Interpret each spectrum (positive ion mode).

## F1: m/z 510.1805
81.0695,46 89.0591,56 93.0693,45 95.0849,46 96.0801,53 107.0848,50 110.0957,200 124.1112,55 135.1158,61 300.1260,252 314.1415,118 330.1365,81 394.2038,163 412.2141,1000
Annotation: Fragments with one fitting formula: 135.1158 C10H15+, 124.1112 C8H14N+, 110.0957 C7H12N+, 107.0848 C8H11+, 96.0801 C6H10N+, 89.0591 C4H9O2+. Eluted at 9.5 min.

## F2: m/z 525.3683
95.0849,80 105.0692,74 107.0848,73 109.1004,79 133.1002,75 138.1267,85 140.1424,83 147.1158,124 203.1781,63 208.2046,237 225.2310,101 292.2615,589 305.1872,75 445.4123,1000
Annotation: Ion formula probably C29H53N2O4S+. Estimated probability 0.59. Eluted at 8.6 min.
Peak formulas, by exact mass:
- 95.0849: C7H11+
- 105.0692: C8H9+
- 107.0848: C8H11+
- 109.1004: C8H13+
- 133.1002: C10H13+
- 138.1267: C9H16N+
- 140.1424: C9H18N+
- 147.1158: C11H15+
- 203.1781: C15H23+
- 208.2046: C14H26N+
- 225.2310: C14H29N2+
- 292.2615: C19H34NO+
- 305.1872: C14H29N2O3S+
- 445.4123: C29H53N2O+ (SO3 lost)

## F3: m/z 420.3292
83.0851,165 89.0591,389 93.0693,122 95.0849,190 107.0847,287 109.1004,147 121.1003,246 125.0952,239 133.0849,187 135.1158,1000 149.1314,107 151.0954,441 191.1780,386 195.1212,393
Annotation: Likely formula C22H42O6 ([M+NH4]+, ion C22H46NO6+). Estimated probability 0.90. Eluted at 9.6 min.
Peak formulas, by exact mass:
- 83.0851: C6H11+
- 93.0693: C7H9+
- 95.0849: C7H11+
- 107.0847: C8H11+
- 109.1004: C8H13+
- 121.1003: C9H13+
- 125.0952: C8H13O+
- 135.1158: C10H15+
- 149.1314: C11H17+
- 151.0954: C6H15O4+
- 191.1780: C14H23+
- 195.1212: C8H19O5+

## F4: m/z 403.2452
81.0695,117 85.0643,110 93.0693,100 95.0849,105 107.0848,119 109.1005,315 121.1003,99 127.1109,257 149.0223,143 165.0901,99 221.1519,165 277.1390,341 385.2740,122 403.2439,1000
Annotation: Composition C24H35O5+; not identified further. Estimated probability 1.00. Eluted at 10.2 min.
Ranked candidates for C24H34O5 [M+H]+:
- 0.16 Gamabufotalin, CC12CCC(O)CC1CCC1C2C(O)CC2(C)C(c3ccc(=O)oc3)CCC12O
- 0.07 Aspernidgulene B1, CCC(C)C(=O)C(C)=CC(C)=CC=CC=CC1(C)C(C)C(=O)OC1C(C)C(=O)O
- 0.77 none of these
Peak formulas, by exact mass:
- 81.0695: C6H9+
- 85.0643: C5H9O+
- 93.0693: C7H9+
- 95.0849: C7H11+
- 107.0848: C8H11+
- 109.1005: C8H13+
- 121.1003: C9H13+
- 127.1109: C8H15O+
- 149.0223: C8H5O3+
- 165.0901: C10H13O2+
- 221.1519: C14H21O2+ (C10H14O3 lost)
- 403.2439: C24H35O5+ (precursor)

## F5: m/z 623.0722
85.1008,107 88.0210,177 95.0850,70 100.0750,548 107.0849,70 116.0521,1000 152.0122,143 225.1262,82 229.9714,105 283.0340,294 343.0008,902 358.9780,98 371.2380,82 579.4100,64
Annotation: Fragments with one fitting formula: 107.0849 C8H11+, 100.0750 C5H10NO+, 95.0850 C7H11+, 85.1008 C6H13+. Eluted at 9.7 min.

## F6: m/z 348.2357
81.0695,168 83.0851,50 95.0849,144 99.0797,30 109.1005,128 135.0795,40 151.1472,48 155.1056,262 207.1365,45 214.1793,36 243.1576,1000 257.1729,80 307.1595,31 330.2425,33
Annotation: Likely formula C17H30O6 ([M+NH4]+, ion C17H34NO6+). Estimated probability 0.83. Eluted at 9.9 min.
Peak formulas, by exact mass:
- 81.0695: C6H9+
- 83.0851: C6H11+
- 95.0849: C7H11+
- 109.1005: C8H13+
- 151.1472: C11H19+ (C6H15NO6 lost)
- 155.1056: C9H15O2+ (C8H19NO4 lost)
- 243.1576: C13H23O4+ (C4H11NO2 lost)
- 257.1729: C14H25O4+ (C3H9NO2 lost)

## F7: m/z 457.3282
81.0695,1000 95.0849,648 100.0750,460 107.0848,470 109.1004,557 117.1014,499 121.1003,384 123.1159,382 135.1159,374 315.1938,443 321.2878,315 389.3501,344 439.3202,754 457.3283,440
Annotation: Fragments with one fitting formula: 135.1159 C10H15+, 123.1159 C9H15+, 121.1003 C9H13+, 117.1014 C5H13N2O+, 109.1004 C8H13+, 107.0848 C8H11+, 100.0750 C5H10NO+, 95.0849 C7H11+, 81.0695 C6H9+. Eluted at 9.5 min.

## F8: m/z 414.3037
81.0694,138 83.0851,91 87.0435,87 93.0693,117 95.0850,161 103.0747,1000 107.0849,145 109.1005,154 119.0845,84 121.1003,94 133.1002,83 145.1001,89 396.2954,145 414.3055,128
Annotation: Fragments with one fitting formula: 145.1001 C11H13+, 133.1002 C10H13+, 121.1003 C9H13+, 119.0845 C9H11+, 109.1005 C8H13+, 107.0849 C8H11+, 103.0747 C5H11O2+, 95.0850 C7H11+, 93.0693 C7H9+, 87.0435 C4H7O2+, 83.0851 C6H11+, 81.0694 C6H9+. Eluted at 9.8 min.

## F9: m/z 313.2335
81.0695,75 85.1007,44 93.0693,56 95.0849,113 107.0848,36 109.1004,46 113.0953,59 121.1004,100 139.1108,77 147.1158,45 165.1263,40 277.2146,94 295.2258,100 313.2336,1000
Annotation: Ion formula probably C16H34NaO4+. Another ion of the same compound would help confirm this. Estimated probability 0.66. Eluted at 10.2 min.
Peak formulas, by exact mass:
- 81.0695: C6H9+
- 85.1007: C6H13+
- 93.0693: C7H9+
- 95.0849: C7H11+
- 107.0848: C8H11+
- 109.1004: C8H13+
- 113.0953: C7H13O+
- 121.1004: C9H13+ (C7H21NaO4 lost)
- 139.1108: C9H15O+ (C7H19NaO3 lost)
- 147.1158: C11H15+ (C5H19NaO4 lost)
- 165.1263: C11H17O+ (C5H17NaO3 lost)
- 313.2336: C16H34NaO4+ (precursor)

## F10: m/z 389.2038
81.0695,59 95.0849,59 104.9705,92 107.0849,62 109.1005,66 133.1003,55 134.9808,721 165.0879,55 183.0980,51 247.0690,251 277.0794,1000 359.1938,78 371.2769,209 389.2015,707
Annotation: Ion formula probably C17H35NaO6P+. Estimated probability 0.73. Eluted at 9.1 min.
Peak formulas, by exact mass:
- 81.0695: C6H9+
- 95.0849: C7H11+
- 104.9705: H3NaO3P+
- 107.0849: C8H11+
- 109.1005: C8H13+
- 133.1003: C10H13+
- 134.9808: CH5NaO4P+
- 165.0879: C8H14NaO2+
- 183.0980: C8H16NaO3+
- 247.0690: C8H17NaO5P+ (C9H18O lost)
- 277.0794: C9H19NaO6P+ (C8H16 lost)
- 359.1938: C16H33NaO5P+ (CH2O lost)
- 389.2015: C17H35NaO6P+ (precursor)

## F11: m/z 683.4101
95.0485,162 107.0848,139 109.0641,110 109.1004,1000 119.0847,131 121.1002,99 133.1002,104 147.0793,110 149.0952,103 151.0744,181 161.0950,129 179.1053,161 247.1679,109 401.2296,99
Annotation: Formula candidates: C40H59O9+ (score 0.64, explains 100%). Top candidate: [M+H]+ of C40H58O9. If C40H59O9+: peaks explained: 401.2296 C24H33O5+, 247.1679 C16H23O2+, 179.1053 C11H15O2+, 161.0950 C11H13O+, 151.0744 C9H11O2+, 149.0952 C10H13O+, 147.0793 C10H11O+, 133.1002 C10H13+, 121.1002 C9H13+, 119.0847 C9H11+, 109.1004 C8H13+, 109.0641 C7H9O+, 107.0848 C8H11+, 95.0485 C6H7O+. Eluted at 9.4 min.

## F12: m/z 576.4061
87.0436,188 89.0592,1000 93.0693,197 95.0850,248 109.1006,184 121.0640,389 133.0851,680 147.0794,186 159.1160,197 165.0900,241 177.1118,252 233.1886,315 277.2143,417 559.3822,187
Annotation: Tentatively CCCCCCCCc1ccc(OCCOCCOCCOCCOCCOCCOCCOCCO)cc1 or a related isomer (C30H54O9, [M+NH4]+). Estimated probability 0.51. Eluted at 10.2 min.
Ranked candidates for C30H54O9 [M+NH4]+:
- 0.30 Anapoe-X-114, CC(C)(C)CC(C)(C)c1ccc(OCCOCCOCCOCCOCCOCCOCCOCCO)cc1
- 0.11 CCCCCCCCc1ccc(OCCOCCOCCOCCOCCOCCOCCOCCO)cc1
- 0.59 none of these
Peak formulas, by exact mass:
- 87.0436: C4H7O2+
- 89.0592: C4H9O2+
- 93.0693: C7H9+
- 95.0850: C7H11+
- 109.1006: C8H13+
- 121.0640: C8H9O+
- 133.0851: C6H13O3+
- 147.0794: C10H11O+
- 159.1160: C12H15+
- 165.0900: C10H13O2+
- 177.1118: C8H17O4+
- 233.1886: C16H25O+
- 277.2143: C18H29O2+

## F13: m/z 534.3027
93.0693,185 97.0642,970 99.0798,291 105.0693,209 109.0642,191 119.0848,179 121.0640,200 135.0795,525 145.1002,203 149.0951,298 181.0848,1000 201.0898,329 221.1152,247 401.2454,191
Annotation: Likely formula C29H40O8 ([M+NH4]+, ion C29H44NO8+). Estimated probability 0.85. Eluted at 9.0 min.
Peak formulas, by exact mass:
- 93.0693: C7H9+
- 97.0642: C6H9O+
- 99.0798: C6H11O+
- 105.0693: C8H9+
- 109.0642: C7H9O+
- 119.0848: C9H11+
- 121.0640: C8H9O+
- 135.0795: C9H11O+
- 145.1002: C11H13+
- 149.0951: C10H13O+
- 181.0848: C10H13O3+
- 201.0898: C13H13O2+
- 221.1152: C13H17O3+
- 401.2454: C28H33O2+ (CH11NO6 lost)

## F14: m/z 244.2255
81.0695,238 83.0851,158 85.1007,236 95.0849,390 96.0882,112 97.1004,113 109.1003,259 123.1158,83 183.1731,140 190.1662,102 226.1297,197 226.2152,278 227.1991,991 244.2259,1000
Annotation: Tentatively N-lauroylethanolamine, CCCCCCCCCCCC(=O)NCCO or a related isomer (C14H29NO2, [M+H]+). Estimated probability 0.68. Eluted at 9.6 min.
Peak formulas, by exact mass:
- 81.0695: C6H9+ (C8H21NO2 lost)
- 83.0851: C6H11+ (C8H19NO2 lost)
- 85.1007: C6H13+ (C8H17NO2 lost)
- 95.0849: C7H11+ (C7H19NO2 lost)
- 97.1004: C7H13+ (C7H17NO2 lost)
- 109.1003: C8H13+ (C6H17NO2 lost)
- 123.1158: C9H15+ (C5H15NO2 lost)
- 183.1731: C12H23O+ (C2H7NO lost)
- 226.2152: C14H28NO+ (H2O lost)
- 227.1991: C14H27O2+ (NH3 lost)
- 244.2259: C14H30NO2+ (precursor)

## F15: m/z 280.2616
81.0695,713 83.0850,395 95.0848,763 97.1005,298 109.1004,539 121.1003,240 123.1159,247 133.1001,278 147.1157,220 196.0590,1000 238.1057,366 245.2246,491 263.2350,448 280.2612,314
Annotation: Composition C18H34NO+; not identified further. Estimated probability 1.00. Eluted at 10.0 min.
Peak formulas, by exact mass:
- 81.0695: C6H9+ (C12H25NO lost)
- 83.0850: C6H11+ (C12H23NO lost)
- 95.0848: C7H11+ (C11H23NO lost)
- 97.1005: C7H13+ (C11H21NO lost)
- 109.1004: C8H13+ (C10H21NO lost)
- 121.1003: C9H13+ (C9H21NO lost)
- 123.1159: C9H15+ (C9H19NO lost)
- 133.1001: C10H13+ (C8H21NO lost)
- 147.1157: C11H15+ (C7H19NO lost)
- 245.2246: C18H29+ (H2O + NH3 lost)
- 263.2350: C18H31O+ (NH3 lost)
- 280.2612: C18H34NO+ (precursor)

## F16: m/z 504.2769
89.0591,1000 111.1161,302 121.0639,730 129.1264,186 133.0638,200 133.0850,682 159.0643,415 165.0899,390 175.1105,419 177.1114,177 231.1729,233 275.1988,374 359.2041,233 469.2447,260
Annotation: Likely formula C24H38O10 ([M+NH4]+, ion C24H42NO10+). This scan alone may not settle the call. Estimated probability 0.92. Eluted at 8.3 min.
Peak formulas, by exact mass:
- 89.0591: C4H9O2+
- 111.1161: C8H15+
- 121.0639: C8H9O+
- 129.1264: C8H17O+
- 133.0638: C9H9O+
- 133.0850: C6H13O3+
- 159.0643: C7H11O4+
- 165.0899: C10H13O2+
- 175.1105: C12H15O+
- 177.1114: C8H17O4+
- 231.1729: C16H23O+
- 275.1988: C18H27O2+
- 359.2041: C18H31O7+ (C6H11NO3 lost)

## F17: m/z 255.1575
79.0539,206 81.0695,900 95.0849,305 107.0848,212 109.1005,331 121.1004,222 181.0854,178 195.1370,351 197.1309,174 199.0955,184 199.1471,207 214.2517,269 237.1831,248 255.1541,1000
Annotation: Neutral losses: C4H8 to 199.0955, C2H4O2 to 195.1370, C6H10O4 to 109.1005. Fragments with one fitting formula: 121.1004 C9H13+, 109.1005 C8H13+, 107.0848 C8H11+, 95.0849 C7H11+, 81.0695 C6H9+, 79.0539 C6H7+. Formula candidates: C14H23O4+ (score 0.44, explains 75%). Eluted at 8.8 min.

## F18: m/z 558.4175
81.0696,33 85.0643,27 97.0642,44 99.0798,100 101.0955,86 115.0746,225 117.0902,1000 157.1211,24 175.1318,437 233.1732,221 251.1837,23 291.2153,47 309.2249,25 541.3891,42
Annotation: Tentatively PPG (9), CC(O)COC(C)COC(C)COC(C)COC(C)COC(C)COC(C)COC(C)COC(C)CO (C27H56O10, [M+NH4]+). Likely class: Organooxygen compounds. Estimated probability 0.66. Eluted at 8.3 min.
Ranked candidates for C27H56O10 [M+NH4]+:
- 0.66 PPG (9), CC(O)COC(C)COC(C)COC(C)COC(C)COC(C)COC(C)COC(C)COC(C)CO
- 0.34 none of these
Peak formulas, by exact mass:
- 97.0642: C6H9O+
- 99.0798: C6H11O+
- 101.0955: C6H13O+
- 115.0746: C6H11O2+
- 117.0902: C6H13O2+
- 175.1318: C9H19O3+
- 233.1732: C12H25O4+
- 291.2153: C15H31O5+

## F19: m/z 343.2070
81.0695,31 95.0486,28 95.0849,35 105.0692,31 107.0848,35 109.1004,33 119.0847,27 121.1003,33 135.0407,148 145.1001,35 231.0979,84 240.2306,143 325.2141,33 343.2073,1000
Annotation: Fragments with one fitting formula: 145.1001 C11H13+, 121.1003 C9H13+, 119.0847 C9H11+, 109.1004 C8H13+, 107.0848 C8H11+, 105.0692 C8H9+, 95.0849 C7H11+, 95.0486 C6H7O+, 81.0695 C6H9+. Eluted at 8.4 min.

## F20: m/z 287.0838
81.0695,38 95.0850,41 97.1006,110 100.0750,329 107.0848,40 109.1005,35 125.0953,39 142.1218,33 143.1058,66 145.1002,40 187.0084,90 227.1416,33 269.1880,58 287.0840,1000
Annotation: Fragments with one fitting formula: 145.1002 C11H13+, 107.0848 C8H11+, 100.0750 C5H10NO+, 95.0850 C7H11+, 81.0695 C6H9+. Eluted at 8.5 min.

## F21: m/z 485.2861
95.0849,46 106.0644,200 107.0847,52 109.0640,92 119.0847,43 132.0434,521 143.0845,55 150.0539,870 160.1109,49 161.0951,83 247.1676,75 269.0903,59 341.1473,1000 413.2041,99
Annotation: Fragments with one fitting formula: 143.0845 C11H11+, 109.0640 C7H9O+, 107.0847 C8H11+, 106.0644 C7H8N+. Eluted at 9.7 min.

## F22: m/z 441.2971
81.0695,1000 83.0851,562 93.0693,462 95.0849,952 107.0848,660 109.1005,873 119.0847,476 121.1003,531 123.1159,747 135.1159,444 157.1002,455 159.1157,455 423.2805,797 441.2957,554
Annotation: Ion formula probably C28H41O4+. Estimated probability 0.88. Eluted at 8.7 min.
Peak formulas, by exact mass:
- 81.0695: C6H9+
- 83.0851: C6H11+
- 93.0693: C7H9+
- 95.0849: C7H11+
- 107.0848: C8H11+
- 109.1005: C8H13+
- 119.0847: C9H11+
- 121.1003: C9H13+
- 123.1159: C9H15+
- 135.1159: C10H15+
- 157.1002: C12H13+
- 159.1157: C12H15+
- 441.2957: C28H41O4+ (precursor)

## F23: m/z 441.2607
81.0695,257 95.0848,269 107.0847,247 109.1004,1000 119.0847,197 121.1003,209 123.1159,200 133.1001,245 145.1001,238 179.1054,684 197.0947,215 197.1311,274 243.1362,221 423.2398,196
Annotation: Ion formula probably C27H37O5+. Estimated probability 0.82. Eluted at 8.3 min.
Ranked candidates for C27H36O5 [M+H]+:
- 0.10 COC(=O)C1(C)CCCC2(C)C1CCC13C=C(C(C)C)C(CC21)C1C(=O)C2OC2C(=O)C13
- 0.03 COC1(C)C=C(C)C(C(C)=CC=CC=CC=CC2(C)C3OC(=O)C2(C)C(=O)C3C)OC1C
- 0.87 none of these
Peak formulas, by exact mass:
- 81.0695: C6H9+
- 95.0848: C7H11+
- 107.0847: C8H11+
- 109.1004: C8H13+
- 119.0847: C9H11+
- 121.1003: C9H13+
- 123.1159: C9H15+
- 133.1001: C10H13+
- 145.1001: C11H13+
- 179.1054: C11H15O2+
- 197.0947: C14H13O+
- 197.1311: C15H17+
- 243.1362: C16H19O2+ (C11H18O3 lost)

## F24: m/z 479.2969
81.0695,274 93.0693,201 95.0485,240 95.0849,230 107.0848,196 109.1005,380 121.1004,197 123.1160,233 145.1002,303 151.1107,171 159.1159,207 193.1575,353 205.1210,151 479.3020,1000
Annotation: Formula candidates: C27H43O7+ (score 0.90, explains 100%). If C27H43O7+: fragments: 205.1210 C13H17O2+, 193.1575 C13H21O+, 159.1159 C12H15+, 151.1107 C10H15O+, 145.1002 C11H13+, 123.1160 C9H15+, 121.1004 C9H13+, 109.1005 C8H13+, 107.0848 C8H11+, 95.0849 C7H11+, 95.0485 C6H7O+, 93.0693 C7H9+, 81.0695 C6H9+. Eluted at 9.4 min.

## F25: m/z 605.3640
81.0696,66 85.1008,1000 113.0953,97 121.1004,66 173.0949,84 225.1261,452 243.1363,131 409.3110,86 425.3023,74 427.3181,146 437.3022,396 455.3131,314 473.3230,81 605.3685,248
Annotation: Ion formula probably C34H53O9+. Estimated probability 0.63. Eluted at 8.9 min.
Peak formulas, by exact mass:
- 81.0696: C6H9+
- 85.1008: C6H13+
- 113.0953: C7H13O+
- 121.1004: C9H13+
- 173.0949: C12H13O+
- 225.1261: C16H17O+
- 243.1363: C16H19O2+
- 425.3023: C28H41O3+ (C6H12O6 lost)
- 427.3181: C28H43O3+ (C6H10O6 lost)
- 437.3022: C29H41O3+ (C5H12O6 lost)
- 455.3131: C29H43O4+ (C5H10O5 lost)
- 473.3230: C29H45O5+ (C5H8O4 lost)
- 605.3685: C34H53O9+ (precursor)

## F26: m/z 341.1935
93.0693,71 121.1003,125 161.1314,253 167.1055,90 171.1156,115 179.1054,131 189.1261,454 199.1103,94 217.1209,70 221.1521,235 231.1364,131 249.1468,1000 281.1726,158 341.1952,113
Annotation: Likely formula C18H28O6 ([M+H]+, ion C18H29O6+). Estimated probability 0.87. Eluted at 10.1 min.
Peak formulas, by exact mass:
- 93.0693: C7H9+
- 121.1003: C9H13+
- 161.1314: C12H17+ (C6H12O6 lost)
- 167.1055: C10H15O2+ (C8H14O4 lost)
- 171.1156: C13H15+ (C5H14O6 lost)
- 179.1054: C11H15O2+ (C7H14O4 lost)
- 189.1261: C13H17O+ (C5H12O5 lost)
- 221.1521: C14H21O2+ (C4H8O4 lost)
- 231.1364: C15H19O2+ (C3H10O4 lost)
- 249.1468: C15H21O3+ (C3H8O3 lost)
- 281.1726: C16H25O4+ (C2H4O2 lost)
- 341.1952: C18H29O6+ (precursor)

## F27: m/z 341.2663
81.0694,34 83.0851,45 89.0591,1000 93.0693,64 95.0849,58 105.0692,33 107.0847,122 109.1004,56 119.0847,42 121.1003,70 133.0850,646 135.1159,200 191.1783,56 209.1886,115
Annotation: Tentatively 3-[(Z)-tetradec-9-enoyl]oxyhexanoic acid, CCCCC=CCCCCCCCC(=O)OC(CCC)CC(=O)O or a related isomer (C20H36O4, [M+H]+). Estimated probability 0.54. Eluted at 9.5 min.
Ranked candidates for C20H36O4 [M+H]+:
- 0.20 3-[(Z)-tetradec-9-enoyl]oxyhexanoic acid, CCCCC=CCCCCCCCC(=O)OC(CCC)CC(=O)O
- 0.80 none of these
Peak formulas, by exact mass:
- 83.0851: C6H11+
- 93.0693: C7H9+
- 95.0849: C7H11+
- 107.0847: C8H11+
- 109.1004: C8H13+
- 119.0847: C9H11+
- 121.1003: C9H13+
- 135.1159: C10H15+
- 191.1783: C14H23+ (C6H14O4 lost)
- 209.1886: C14H25O+ (C6H12O3 lost)

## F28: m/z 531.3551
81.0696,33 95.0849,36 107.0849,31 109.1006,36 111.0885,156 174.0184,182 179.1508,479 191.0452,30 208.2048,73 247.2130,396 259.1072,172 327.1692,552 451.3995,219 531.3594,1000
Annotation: Neutral losses: SO3 to 451.3995. Fragments with one fitting formula: 109.1006 C8H13+, 107.0849 C8H11+, 95.0849 C7H11+, 81.0696 C6H9+. Eluted at 10.1 min.

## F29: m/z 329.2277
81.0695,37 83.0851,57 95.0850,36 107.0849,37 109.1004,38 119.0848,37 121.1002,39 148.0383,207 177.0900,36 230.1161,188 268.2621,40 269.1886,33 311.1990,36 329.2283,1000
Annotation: Composition C16H34NaO5+; not identified further. Another ion of the same compound would help confirm this. Eluted at 8.8 min.

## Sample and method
Source given for the study: environmental samples
MS platform: Q Exactive
Study design: Non-targeted metabolomics of solid-phase extracted dissolved organic matter from seawater and sea spray aerosol produced in a marine aerosol reactor tank during induced phytoplankton blooms. Samples come from several bloom stages and blanks.
Preparation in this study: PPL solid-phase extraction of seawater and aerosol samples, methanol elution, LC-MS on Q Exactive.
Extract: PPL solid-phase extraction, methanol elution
Time: bloom 1
Data set: IIN - MART2018 Sea Spray Aerosol
